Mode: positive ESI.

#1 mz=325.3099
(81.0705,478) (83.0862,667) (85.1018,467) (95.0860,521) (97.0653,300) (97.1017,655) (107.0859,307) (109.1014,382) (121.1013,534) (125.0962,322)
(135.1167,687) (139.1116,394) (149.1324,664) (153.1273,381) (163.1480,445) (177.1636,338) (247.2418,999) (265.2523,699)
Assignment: Composition C21H41O2+; not identified further. Likely class: Fatty Acyls. RT 172 s.
Peak assignments: m/z 81.0705 C6H9+; m/z 83.0862 C6H11+; m/z 85.1018 C6H13+; m/z 95.0860 C7H11+; m/z 97.0653 C6H9O+; m/z 97.1017 C7H13+; m/z 107.0859 C8H11+; m/z 109.1014 C8H13+; m/z 121.1013 C9H13+; m/z 125.0962 C8H13O+; m/z 135.1167 C10H15+; m/z 139.1116 C9H15O+; m/z 149.1324 C11H17+; m/z 153.1273 C10H17O+; m/z 163.1480 C12H19+; m/z 177.1636 C13H21+

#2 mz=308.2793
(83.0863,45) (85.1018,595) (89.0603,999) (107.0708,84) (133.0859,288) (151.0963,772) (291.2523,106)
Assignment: Tentatively 2-[2-(2-decoxyethoxy)ethoxy]ethanol, CCCCCCCCCCOCCOCCOCCO or a related isomer (C16H34O4, [M+NH4]+). Likely class: Organooxygen compounds. RT 173 s.
Structure candidates for C16H34O4 [M+NH4]+, most likely first: 44% 2-[2-(2-decoxyethoxy)ethoxy]ethanol, CCCCCCCCCCOCCOCCOCCO; 11% 2-[2-[2-(8-methylnonoxy)ethoxy]ethoxy]ethanol, CC(C)CCCCCCCOCCOCCOCCO; 45% not listed
Peak assignments: m/z 83.0863 C6H11+; m/z 85.1018 C6H13+; m/z 107.0708 C4H11O3+; m/z 151.0963 C6H15O4+

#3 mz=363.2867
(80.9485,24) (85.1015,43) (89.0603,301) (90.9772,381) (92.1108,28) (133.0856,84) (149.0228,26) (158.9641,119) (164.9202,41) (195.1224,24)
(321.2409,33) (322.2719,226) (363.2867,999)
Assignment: Composition C21H40NaO3+; not identified further. This ion alone may not settle the call. RT 174 s.

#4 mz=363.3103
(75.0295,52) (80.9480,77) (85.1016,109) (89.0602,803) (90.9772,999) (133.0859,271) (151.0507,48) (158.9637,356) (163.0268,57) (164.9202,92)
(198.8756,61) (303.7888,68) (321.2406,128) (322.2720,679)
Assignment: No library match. No confident formula. By mass alone: 133.0859 C6H13O3+, 89.0602 C4H9O2+, 85.1016 C6H13+. RT 175 s.

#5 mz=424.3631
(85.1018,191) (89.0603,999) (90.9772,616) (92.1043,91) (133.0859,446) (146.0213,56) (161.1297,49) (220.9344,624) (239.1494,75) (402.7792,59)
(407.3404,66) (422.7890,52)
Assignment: Likely Laureth-5, CCCCCCCCCCCCOCCOCCOCCOCCOCCO or a close isomer (C22H46O6, [M+NH4]+). Likely class: Organooxygen compounds. RT 175 s.
Structure candidates for C22H46O6 [M+NH4]+, most likely first: 73% Laureth-5, CCCCCCCCCCCCOCCOCCOCCOCCOCCO; 27% not listed
Peak assignments: m/z 85.1018 C6H13+; m/z 239.1494 C10H23O6+

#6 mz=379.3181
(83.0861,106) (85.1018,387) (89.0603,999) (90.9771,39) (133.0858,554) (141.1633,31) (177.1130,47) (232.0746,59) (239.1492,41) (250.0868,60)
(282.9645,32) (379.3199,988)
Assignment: Tentative composition C22H44NaO3+. RT 176 s.
Peak assignments: m/z 83.0861 C6H11+; m/z 85.1018 C6H13+; m/z 379.3199 C22H44NaO3+ (precursor)

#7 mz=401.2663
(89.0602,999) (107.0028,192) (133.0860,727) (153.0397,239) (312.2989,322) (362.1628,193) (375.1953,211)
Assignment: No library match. No confident formula. By mass alone: 133.0860 C6H13O3+, 89.0602 C4H9O2+. RT 177 s.

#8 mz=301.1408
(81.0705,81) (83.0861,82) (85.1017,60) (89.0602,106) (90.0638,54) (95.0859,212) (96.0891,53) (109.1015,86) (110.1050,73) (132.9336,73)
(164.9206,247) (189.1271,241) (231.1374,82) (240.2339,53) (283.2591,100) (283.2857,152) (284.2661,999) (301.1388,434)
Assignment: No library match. No confident formula. By mass alone: 109.1015 C8H13+, 95.0859 C7H11+, 89.0602 C4H9O2+, 85.1017 C6H13+, 83.0861 C6H11+, 81.0705 C6H9+. RT 177 s.

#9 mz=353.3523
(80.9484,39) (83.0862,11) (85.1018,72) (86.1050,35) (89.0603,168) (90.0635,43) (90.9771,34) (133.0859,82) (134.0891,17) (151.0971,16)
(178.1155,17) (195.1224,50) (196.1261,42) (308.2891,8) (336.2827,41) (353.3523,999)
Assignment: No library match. No confident formula. By mass alone: 151.0971 C6H15O4+, 89.0603 C4H9O2+, 85.1018 C6H13+, 83.0862 C6H11+. RT 177 s.

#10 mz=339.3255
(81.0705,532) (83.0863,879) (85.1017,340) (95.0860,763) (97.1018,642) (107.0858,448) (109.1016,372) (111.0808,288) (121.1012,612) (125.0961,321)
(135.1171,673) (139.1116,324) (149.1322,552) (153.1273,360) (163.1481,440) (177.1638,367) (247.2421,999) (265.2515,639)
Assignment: Composition C22H43O2+; not identified further. Likely class: Fatty Acyls. RT 178 s.
Peak assignments: m/z 81.0705 C6H9+; m/z 83.0863 C6H11+; m/z 85.1017 C6H13+; m/z 95.0860 C7H11+; m/z 97.1018 C7H13+; m/z 107.0858 C8H11+; m/z 109.1016 C8H13+; m/z 111.0808 C7H11O+; m/z 121.1012 C9H13+; m/z 125.0961 C8H13O+; m/z 135.1171 C10H15+; m/z 139.1116 C9H15O+; m/z 149.1322 C11H17+; m/z 153.1273 C10H17O+; m/z 163.1481 C12H19+; m/z 177.1638 C13H21+

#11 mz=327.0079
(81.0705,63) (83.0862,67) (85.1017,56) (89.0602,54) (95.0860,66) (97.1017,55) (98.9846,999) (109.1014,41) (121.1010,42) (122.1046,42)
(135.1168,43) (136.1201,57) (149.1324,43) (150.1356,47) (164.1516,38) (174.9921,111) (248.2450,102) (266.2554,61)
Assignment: Ion C9H19Cl3O4P+, likely [M+H]+ of C9H18Cl3O4P; structure open. Likely class: Organic phosphoric acids and derivatives. RT 179 s.
Structure candidates for C9H18Cl3O4P [M+H]+, most likely first: 22% Tris(1-chloro-2-propyl)phosphate, CC(CCl)OP(=O)(OC(C)CCl)OC(C)CCl; 7% Tris(2-chloropropyl) phosphate, CC(Cl)COP(=O)(OCC(C)Cl)OCC(C)Cl; 71% not listed
Peak assignments: m/z 81.0705 C6H9+; m/z 83.0862 C6H11+; m/z 85.1017 C6H13+; m/z 95.0860 C7H11+; m/z 97.1017 C7H13+; m/z 109.1014 C8H13+; m/z 121.1010 C9H13+

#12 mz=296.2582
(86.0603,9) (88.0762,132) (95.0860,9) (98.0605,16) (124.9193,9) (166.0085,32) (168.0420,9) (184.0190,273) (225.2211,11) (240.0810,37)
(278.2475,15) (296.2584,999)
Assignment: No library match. No confident formula. By mass alone: 98.0605 C5H8NO+, 88.0762 C4H10NO+. RT 179 s.

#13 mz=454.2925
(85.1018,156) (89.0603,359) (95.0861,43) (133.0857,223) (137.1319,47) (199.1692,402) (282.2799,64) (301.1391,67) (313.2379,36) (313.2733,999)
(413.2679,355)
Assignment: Composition C21H45NO7P+; not identified further. Likely class: Glycerophospholipids. RT 181 s.
Peak assignments: m/z 85.1018 C6H13+; m/z 89.0603 C4H9O2+; m/z 95.0861 C7H11+; m/z 133.0857 C6H13O3+; m/z 199.1692 C12H23O2+; m/z 282.2799 C18H36NO+; m/z 413.2679 C19H42O7P+ (loss of C2H3N)

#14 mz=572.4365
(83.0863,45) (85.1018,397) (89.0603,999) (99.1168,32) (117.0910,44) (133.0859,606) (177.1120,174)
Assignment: Tentatively CCCCCCCCCCOCCOCCOCCOCCOCCOCCOCCOCCOCCO or a related isomer (C28H58O10, [M+NH4]+). Likely class: Organooxygen compounds. RT 184 s.
Structure candidates for C28H58O10 [M+NH4]+, most likely first: 32% CCCCCCCCCCOCCOCCOCCOCCOCCOCCOCCOCCOCCO; 4% CC(C)CCCCCCCOCCOCCOCCOCCOCCOCCOCCOCCOCCO; 64% not listed
Peak assignments: m/z 83.0863 C6H11+; m/z 85.1018 C6H13+; m/z 89.0603 C4H9O2+; m/z 117.0910 C6H13O2+; m/z 133.0859 C6H13O3+; m/z 177.1120 C8H17O4+

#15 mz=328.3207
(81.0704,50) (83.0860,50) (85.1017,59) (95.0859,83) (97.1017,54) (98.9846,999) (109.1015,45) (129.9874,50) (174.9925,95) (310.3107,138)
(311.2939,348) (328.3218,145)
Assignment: Composition C20H42NO2+; not identified further. Much of the strong signal is not assigned to this ion. RT 186 s.

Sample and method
Sample origin: Homo sapiens
Mass spectrometer: Exactive (Thermo Scientific)
Preparation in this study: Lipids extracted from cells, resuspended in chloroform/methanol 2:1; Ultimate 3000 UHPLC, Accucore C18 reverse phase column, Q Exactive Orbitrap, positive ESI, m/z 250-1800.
Strain: HepG2
Treatment: untreated control
Extract: chloroform/methanol
Material: hepatoma cells
Dataset: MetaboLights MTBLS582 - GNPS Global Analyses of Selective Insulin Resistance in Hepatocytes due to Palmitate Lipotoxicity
Tags: Homo sapiens
